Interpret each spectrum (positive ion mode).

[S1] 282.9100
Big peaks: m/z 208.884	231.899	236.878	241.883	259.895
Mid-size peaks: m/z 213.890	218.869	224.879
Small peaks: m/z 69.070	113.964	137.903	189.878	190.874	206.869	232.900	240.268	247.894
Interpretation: Likely inorganic or metal-containing ion. Eluted at 8.9 min.

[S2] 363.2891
Big peaks: m/z 179.143 [C12H19O+ (C11H20O2 lost)]	363.289 [C23H39O3+ precursor]
Mid-size peaks: m/z 123.080 [C8H11O+]
Small peaks: m/z 50.769	51.684	54.208	62.162	65.134	91.365	92.508	104.679	184.692
Interpretation: Tentative composition C23H39O3+. This ion alone may not settle the call. Eluted at 8.9 min.

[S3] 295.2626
Big peaks: m/z 69.070 [C5H9+]	81.070 [C6H9+]	83.086 [C6H11+]	95.085 [C7H11+]	97.101 [C7H13+ (C12H22O2 lost)]	121.101 [C9H13+ (C10H22O2 lost)]	245.227 [C18H29+ (CH6O2 lost)]	263.237 [C18H31O+ (CH4O lost)]
Mid-size peaks: m/z 55.055 [C4H7+]	67.055 [C5H7+]	109.101 [C8H13+ (C11H22O2 lost)]	123.117 [C9H15+ (C10H20O2 lost)]	133.101 [C10H13+ (C9H22O2 lost)]	147.117 [C11H15+ (C8H20O2 lost)]	149.133 [C11H17+ (C8H18O2 lost)]	163.149 [C12H19+ (C7H16O2 lost)]	175.148	231.899
Interpretation: A weak lead: FA 18:1;O methyl ester, C19H36O3, [M+H-H2O]+. Eluted at 8.9 min.

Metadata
Organism or sample type: Mus musculus
Acquired on: Q Exactive
Material: stool
Latitude and longitude as deposited: 42.06 N, 87.67 W
Strain: C57BL/6N
Method: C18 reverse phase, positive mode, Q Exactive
Time: pre sleep deprivation
Extract: methanol-water (1:1)
Sleep: sleep deprivation
Treatment: MV
Dataset: ONR Primary - Stool
